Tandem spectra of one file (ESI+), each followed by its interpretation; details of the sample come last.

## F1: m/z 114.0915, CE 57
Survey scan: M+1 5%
{68.0499;0.064 C4H6N+, 69.0072;0.021, 69.0705;0.087 C5H9+, 72.9376;0.139, 79.0547;0.136 C6H7+, 83.9885;0.020, 86.0601;0.023 C4H8NO+, 86.0723;0.024, 90.9481;0.099, 96.0810;0.071 C6H10N+, 114.0916;1.000 precursor}
Assignment: Ion formula C6H12NO+; adduct and structure open. Confidence 1.00. Retention 197 s.

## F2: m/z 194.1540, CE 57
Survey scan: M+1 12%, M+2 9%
{67.0547;0.044 C5H7+, 70.0656;0.048 C4H8N+, 79.0545;0.038 C6H7+, 81.0703;0.039 C6H9+, 84.0445;0.023 C4H6NO+, 84.0812;0.023 C5H10N+, 91.0544;0.018 C7H7+, 93.0701;0.027 C7H9+, 98.0603;0.033 C5H8NO+, 107.0494;0.030 C7H7O+, 135.0438;0.031, 170.9141;0.034, 188.9244;0.154, 194.1540;1.000 precursor}
Assignment: Ion formula C12H20NO+; adduct and structure open. Confidence 0.99. Retention 197 s.

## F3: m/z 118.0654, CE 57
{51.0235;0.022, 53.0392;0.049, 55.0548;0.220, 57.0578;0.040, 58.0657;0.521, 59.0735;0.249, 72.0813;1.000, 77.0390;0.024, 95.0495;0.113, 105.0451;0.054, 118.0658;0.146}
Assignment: Ion formula C8H8N+; adduct and structure open. The spectrum may be mixed. Retention 198 s.

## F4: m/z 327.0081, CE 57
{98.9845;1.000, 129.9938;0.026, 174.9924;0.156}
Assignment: Ion formula C9H19Cl3O4P+; adduct and structure open. Retention 198 s.

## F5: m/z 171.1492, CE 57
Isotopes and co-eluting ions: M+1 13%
{55.0549;0.237 C4H7+, 72.0449;1.000 C3H6NO+, 83.0862;0.225 C6H11+, 84.9601;0.085, 88.9529;0.124, 89.0713;0.637 C3H9N2O+, 160.9076;0.074, 160.9237;0.079, 171.1496;0.832 precursor}
Assignment: Tentatively 3-Cyclohexyl-1,1-dimethylurea, CN(C)C(=O)NC1CCCCC1 (C9H18N2O, [M+H]+). Confidence 0.55. Retention 199 s.
Possible structures for C9H18N2O [M+H]+ (probability): 3-Cyclohexyl-1,1-dimethylurea, CN(C)C(=O)NC1CCCCC1 0.55; not listed 0.45

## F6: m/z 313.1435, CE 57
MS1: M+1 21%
{65.0392;0.134 C5H5+, 76.8768;0.023, 91.0547;1.000 C7H7+, 149.0237;0.286 C8H5O3+, 262.8357;0.024}
Assignment: [M+H]+ of C19H20O4; probably Benzyl butyl phthalate, CCCCOC(=O)c1ccccc1C(=O)OCc1ccccc1 or a near isomer. Likely class: Benzene and substituted derivatives. Confidence 0.85. Retention 199 s.
Possible structures for C19H20O4 [M+H]+ (probability): Benzyl butyl phthalate, CCCCOC(=O)c1ccccc1C(=O)OCc1ccccc1 0.85; not listed 0.15

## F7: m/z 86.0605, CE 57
{56.0500;0.053 C3H6N+, 57.0579;0.079, 58.0656;0.022 C3H8N+, 69.0340;0.168 C4H5O+, 69.0704;0.252, 86.0605;1.000 precursor}
Assignment: C4H8NO+; most likely C4H7NO as [M+H]+. No structure assigned. Confidence 0.95. The spectrum may be mixed. Retention 199 s.
Possible structures (probability): 2-Pyrrolidinone, OC1=NCCC1 as [M+H]+ 0.12; gamma-Aminobutyric acid, NCCCC(=O)O as [M+H-H2O]+ 0.04; not listed 0.84

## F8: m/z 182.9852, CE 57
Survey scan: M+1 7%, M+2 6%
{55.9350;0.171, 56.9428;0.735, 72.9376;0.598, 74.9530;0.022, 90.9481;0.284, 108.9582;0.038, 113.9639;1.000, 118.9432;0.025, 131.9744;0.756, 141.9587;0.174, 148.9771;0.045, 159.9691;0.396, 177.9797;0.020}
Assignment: Likely inorganic or metal-containing ion. Confidence 0.80. Retention 200 s.

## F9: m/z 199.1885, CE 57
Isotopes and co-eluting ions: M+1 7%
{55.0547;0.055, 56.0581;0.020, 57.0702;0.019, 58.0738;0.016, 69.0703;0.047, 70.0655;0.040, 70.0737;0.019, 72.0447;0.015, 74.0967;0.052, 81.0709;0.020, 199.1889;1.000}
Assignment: [M+H]+ of C12H23NO, probably Azacyclotridecan-2-one, O=C1CCCCCCCCCCCN1. What was isolated is the M+1 isotope of that ion. Confidence 0.72. Retention 200 s.

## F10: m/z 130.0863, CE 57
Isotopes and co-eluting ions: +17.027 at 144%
{52.9437;0.037, 56.0499;0.113 C3H6N+, 84.0448;0.606 C4H6NO+, 84.0813;1.000 C5H10N+, 84.9600;0.078, 130.0869;0.211 precursor}
Assignment: Tentatively Pipecolic acid, O=C(O)C1CCCCN1 (C6H11NO2, [M+H]+). Likely class: Carboxylic acids and derivatives. Confidence 0.70. Retention 200 s.
Possible structures for C6H11NO2 [M+H]+ (probability): Pipecolic acid, O=C(O)C1CCCCN1 0.70; not listed 0.30

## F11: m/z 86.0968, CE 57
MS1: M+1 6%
{56.0501;0.085 C3H6N+, 57.0579;0.154, 58.0657;0.066 C3H8N+, 68.0498;0.036, 69.0341;0.328, 69.0705;0.322 C5H9+, 86.0969;1.000 precursor}
Assignment: C5H12N+; most likely C5H11N as [M+H]+. No structure assigned. Confidence 0.79. Retention 201 s.
Possible structures for C5H11N [M+H]+ (probability): pentan-2-imine, CCCC(C)=N 0.15; Piperidine, C1CCNCC1 0.10; not listed 0.75

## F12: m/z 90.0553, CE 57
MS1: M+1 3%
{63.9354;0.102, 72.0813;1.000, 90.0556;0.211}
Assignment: Ion formula C3H8NO2+; adduct and structure open. A better scan would help confirm this. Some main peaks are unassigned, so the spectrum may be mixed. Retention 201 s.

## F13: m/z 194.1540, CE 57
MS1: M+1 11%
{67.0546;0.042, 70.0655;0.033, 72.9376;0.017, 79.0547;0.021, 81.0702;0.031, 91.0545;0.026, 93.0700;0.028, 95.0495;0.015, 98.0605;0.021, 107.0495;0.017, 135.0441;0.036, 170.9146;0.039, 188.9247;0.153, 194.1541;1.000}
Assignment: Ion formula C12H20NO+; adduct and structure open. Retention 202 s.

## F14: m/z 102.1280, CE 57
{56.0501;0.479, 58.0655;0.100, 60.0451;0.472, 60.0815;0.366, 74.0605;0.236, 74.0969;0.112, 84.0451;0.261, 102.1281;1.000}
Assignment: Ion formula C6H16N+; adduct and structure open. The spectrum may be mixed. Retention 202 s.

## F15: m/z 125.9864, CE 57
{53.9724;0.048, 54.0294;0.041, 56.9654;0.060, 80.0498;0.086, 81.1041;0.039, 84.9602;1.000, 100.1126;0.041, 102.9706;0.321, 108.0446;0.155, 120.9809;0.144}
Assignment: Likely calcium adduct ion: CaC3H4NO2+. Confidence 0.65. Retention 203 s.

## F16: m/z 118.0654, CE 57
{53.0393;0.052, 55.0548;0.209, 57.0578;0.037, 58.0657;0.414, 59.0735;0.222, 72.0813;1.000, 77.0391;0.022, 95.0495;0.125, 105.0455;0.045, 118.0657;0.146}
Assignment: Ion formula C8H8N+; adduct and structure open. The spectrum may be mixed. Retention 203 s.

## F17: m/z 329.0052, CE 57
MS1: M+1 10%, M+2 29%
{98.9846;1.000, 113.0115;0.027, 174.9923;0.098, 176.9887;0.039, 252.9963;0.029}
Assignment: Ion formula C9H19Cl3O4P+; adduct and structure open. What was isolated is the M+2 isotope of that ion. Retention 203 s.

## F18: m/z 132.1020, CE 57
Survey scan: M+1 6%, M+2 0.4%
{69.0704;0.061 C5H9+, 86.0969;1.000 C5H12N+}
Assignment: C6H14NO2+; most likely C6H13NO2 as [M+H]+. No structure assigned. Likely class: Carboxylic acids and derivatives. Confidence 0.77. Retention 203 s.
Possible structures for C6H13NO2 [M+H]+ (probability): Leucine, CC(C)CC(N)C(=O)O 0.34; Isoleucine, CCC(C)C(N)C(=O)O 0.07; not listed 0.59

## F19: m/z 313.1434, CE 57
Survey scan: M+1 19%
{65.0393;0.131 C5H5+, 91.0546;1.000 C7H7+, 149.0236;0.298 C8H5O3+, 201.9268;0.024, 245.2160;0.021}
Assignment: [M+H]+ of C19H20O4; probably Benzyl butyl phthalate, CCCCOC(=O)c1ccccc1C(=O)OCc1ccccc1 or a near isomer. Likely class: Benzene and substituted derivatives. Confidence 0.85. Retention 203 s.
Possible structures for C19H20O4 [M+H]+ (probability): Benzyl butyl phthalate, CCCCOC(=O)c1ccccc1C(=O)OCc1ccccc1 0.85; not listed 0.15

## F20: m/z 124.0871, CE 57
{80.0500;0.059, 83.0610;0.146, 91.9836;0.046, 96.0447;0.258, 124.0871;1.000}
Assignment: Ion formula probably C6H10N3+. Retention 204 s.

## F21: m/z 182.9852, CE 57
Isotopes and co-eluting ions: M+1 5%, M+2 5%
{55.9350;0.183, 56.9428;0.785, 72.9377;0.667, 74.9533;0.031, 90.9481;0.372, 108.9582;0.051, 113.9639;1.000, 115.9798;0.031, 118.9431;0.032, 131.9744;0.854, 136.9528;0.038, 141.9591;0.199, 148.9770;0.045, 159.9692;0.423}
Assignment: Likely inorganic or metal-containing ion. Confidence 0.80. Retention 204 s.

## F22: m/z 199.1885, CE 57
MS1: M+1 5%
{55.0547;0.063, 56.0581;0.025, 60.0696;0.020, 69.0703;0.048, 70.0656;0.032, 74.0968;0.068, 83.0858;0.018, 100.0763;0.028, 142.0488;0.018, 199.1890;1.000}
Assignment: Tentatively Azacyclotridecan-2-one, O=C1CCCCCCCCCCCN1 (C12H23NO, [M+H]+). What was isolated is the M+1 isotope of that ion. Confidence 0.69. Retention 205 s.

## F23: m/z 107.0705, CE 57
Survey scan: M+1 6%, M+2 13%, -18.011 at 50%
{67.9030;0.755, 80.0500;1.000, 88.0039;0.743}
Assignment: Ion formula probably C4H11O3+. Possibly formed in the source. Some main peaks are unassigned, so the spectrum may be mixed. Retention 205 s.

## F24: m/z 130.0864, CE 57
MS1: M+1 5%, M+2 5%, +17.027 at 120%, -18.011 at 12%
{54.0175;0.044, 56.0501;0.099 C3H6N+, 62.0125;0.049, 74.0242;0.075 C2H4NO2+, 84.0448;0.588 C4H6NO+, 84.0812;1.000 C5H10N+, 104.9192;0.050, 130.0868;0.217 precursor}
Assignment: Tentatively Pipecolic acid, O=C(O)C1CCCCN1 (C6H11NO2, [M+H]+). Confidence 0.69. Retention 205 s.
Possible structures for C6H11NO2 [M+H]+ (probability): Pipecolic acid, O=C(O)C1CCCCN1 0.69; not listed 0.31

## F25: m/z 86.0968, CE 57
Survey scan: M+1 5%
{56.0423;0.021, 56.0500;0.087 C3H6N+, 57.0580;0.152, 58.0655;0.062 C3H8N+, 69.0341;0.271, 69.0704;0.336 C5H9+, 86.0969;1.000 precursor}
Assignment: C5H12N+; most likely C5H11N as [M+H]+. No structure assigned. Confidence 0.79. Retention 205 s.
Possible structures for C5H11N [M+H]+ (probability): pentan-2-imine, CCCC(C)=N 0.15; Piperidine, C1CCNCC1 0.10; not listed 0.75

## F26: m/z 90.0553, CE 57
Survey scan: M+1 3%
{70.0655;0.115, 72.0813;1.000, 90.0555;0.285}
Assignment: Ion formula C3H8NO2+; adduct and structure open. Some main peaks are unassigned, so the spectrum may be mixed. Retention 206 s.

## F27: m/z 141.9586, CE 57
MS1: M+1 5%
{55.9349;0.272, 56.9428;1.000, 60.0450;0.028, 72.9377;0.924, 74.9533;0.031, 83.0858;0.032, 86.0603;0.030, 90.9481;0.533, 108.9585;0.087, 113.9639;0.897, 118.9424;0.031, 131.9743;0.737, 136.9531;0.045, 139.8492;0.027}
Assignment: Likely inorganic or metal-containing ion. Confidence 0.80. Retention 206 s.

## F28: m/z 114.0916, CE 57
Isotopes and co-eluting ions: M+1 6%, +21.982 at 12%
{51.9936;0.021, 55.0549;0.041 C4H7+, 68.0499;0.071 C4H6N+, 69.0703;0.097 C5H9+, 72.0811;0.035 C4H10N+, 72.9376;0.123, 79.0545;0.093 C6H7+, 90.9479;0.067, 96.0811;0.085 C6H10N+, 97.0651;0.036 C6H9O+, 102.8510;0.025, 114.0916;1.000 precursor}
Assignment: Tentatively Caprolactam, OC1=NCCCCC1 (C6H11NO, [M+H]+). Confidence 0.66. Retention 206 s.
Possible structures (probability): Caprolactam, OC1=NCCCCC1 as [M+H]+ 0.66; Aminocaproic acid, NCCCCCC(=O)O as [M+H-H2O]+ 0.04; not listed 0.30

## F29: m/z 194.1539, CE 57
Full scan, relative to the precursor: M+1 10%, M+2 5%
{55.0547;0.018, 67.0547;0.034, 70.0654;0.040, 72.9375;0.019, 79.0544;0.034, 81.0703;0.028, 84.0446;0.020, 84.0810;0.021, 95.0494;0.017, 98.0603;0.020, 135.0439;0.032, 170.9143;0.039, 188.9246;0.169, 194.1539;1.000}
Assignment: Ion formula C12H20NO+; adduct and structure open. Retention 207 s.

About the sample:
Mass spectrometer: Thermo Q Exactive HF hybrid Orbitrap
Medium: Brain Heart Infusion
Material: bacterial growth medium
Dose: 20 µM
Treatment: DextrorphanDtartrate
Run type: medium control
Sample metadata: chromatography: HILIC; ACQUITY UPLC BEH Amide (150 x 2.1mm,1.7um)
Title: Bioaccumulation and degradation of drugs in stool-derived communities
